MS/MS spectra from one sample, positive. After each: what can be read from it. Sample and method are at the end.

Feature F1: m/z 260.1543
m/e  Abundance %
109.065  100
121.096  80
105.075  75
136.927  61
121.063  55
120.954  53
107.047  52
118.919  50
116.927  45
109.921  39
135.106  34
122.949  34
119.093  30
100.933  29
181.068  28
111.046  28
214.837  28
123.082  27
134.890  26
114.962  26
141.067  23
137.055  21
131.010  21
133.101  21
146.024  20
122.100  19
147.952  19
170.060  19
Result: Small ions: 109.065 C7H9O+. No formula scored well. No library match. RT = 11.5 min

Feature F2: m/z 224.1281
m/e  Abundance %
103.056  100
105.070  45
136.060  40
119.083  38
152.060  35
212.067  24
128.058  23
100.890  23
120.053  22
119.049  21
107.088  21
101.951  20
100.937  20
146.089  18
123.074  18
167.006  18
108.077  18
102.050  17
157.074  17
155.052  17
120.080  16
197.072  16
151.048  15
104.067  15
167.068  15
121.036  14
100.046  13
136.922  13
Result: Peaks explained: 120.080 C8H10N+, 119.049 C8H7O+, 105.070 C8H9+. Ion formula probably C12H18NO3+. Some main peaks are unassigned, so the spectrum may be mixed. RT = 11.6 min

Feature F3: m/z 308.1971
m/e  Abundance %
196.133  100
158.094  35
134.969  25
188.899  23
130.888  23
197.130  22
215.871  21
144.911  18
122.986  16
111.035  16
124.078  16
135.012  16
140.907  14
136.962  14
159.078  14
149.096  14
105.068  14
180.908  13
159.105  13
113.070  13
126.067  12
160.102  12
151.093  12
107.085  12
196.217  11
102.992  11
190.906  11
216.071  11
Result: Fragments: 196.133 C11H18NO2+, 149.096 C10H13O+. Ion formula probably C16H26N3O3+. Some main peaks are unassigned, so the spectrum may be mixed. RT = 11.7 min

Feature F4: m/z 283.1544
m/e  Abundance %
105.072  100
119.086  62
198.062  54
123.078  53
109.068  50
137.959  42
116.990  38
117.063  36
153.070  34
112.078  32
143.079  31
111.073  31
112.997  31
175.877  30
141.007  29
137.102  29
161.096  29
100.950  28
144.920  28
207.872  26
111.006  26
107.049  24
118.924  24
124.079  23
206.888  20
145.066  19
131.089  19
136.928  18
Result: Ion formula probably C15H23O5+. Some main peaks are unassigned, so the spectrum may be mixed. RT = 11.5 min

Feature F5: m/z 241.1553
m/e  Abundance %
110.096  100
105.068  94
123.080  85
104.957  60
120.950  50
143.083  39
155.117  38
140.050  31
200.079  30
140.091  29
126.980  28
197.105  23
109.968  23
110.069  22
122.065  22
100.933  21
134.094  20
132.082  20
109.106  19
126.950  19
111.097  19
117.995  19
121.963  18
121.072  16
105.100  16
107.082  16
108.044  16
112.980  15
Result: Fragment formulas: 143.083 C6H11N2O2+, 110.096 C7H12N+. Ion formula probably C12H21N2O3+. Some main peaks are unassigned, so the spectrum may be mixed. RT = 11.7 min

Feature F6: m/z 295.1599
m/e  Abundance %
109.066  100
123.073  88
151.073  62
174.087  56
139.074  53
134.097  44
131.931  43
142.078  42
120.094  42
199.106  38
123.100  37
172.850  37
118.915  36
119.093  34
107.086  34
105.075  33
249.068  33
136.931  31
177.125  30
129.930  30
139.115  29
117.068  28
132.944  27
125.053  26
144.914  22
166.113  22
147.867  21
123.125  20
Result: Small ions: 174.087 C6H12N3O3+, 134.097 C9H12N+, 109.066 C7H9O+. No formula scored well. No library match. RT = 11.4 min

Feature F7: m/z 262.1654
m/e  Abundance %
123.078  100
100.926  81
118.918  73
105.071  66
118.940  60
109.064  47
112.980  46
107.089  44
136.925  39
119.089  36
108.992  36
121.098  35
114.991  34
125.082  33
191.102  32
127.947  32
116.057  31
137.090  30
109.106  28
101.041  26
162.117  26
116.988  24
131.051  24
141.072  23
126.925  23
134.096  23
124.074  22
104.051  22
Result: Small ions: 125.082 C5H9N4+. No formula scored well. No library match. RT = 11.4 min

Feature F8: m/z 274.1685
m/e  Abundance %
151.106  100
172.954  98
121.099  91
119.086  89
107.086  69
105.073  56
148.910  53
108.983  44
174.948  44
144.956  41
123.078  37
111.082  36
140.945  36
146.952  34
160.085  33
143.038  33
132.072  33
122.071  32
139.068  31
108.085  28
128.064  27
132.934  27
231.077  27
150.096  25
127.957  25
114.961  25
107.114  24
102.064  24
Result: Small ions: 107.086 C8H11+. No formula scored well. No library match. RT = 11.7 min

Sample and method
Listed for the study as a whole: rat, mouse
MS platform: 6530 QTOF/MS
Preparation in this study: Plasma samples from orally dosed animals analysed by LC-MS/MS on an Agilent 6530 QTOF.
Sample metadata: material: plasma
Data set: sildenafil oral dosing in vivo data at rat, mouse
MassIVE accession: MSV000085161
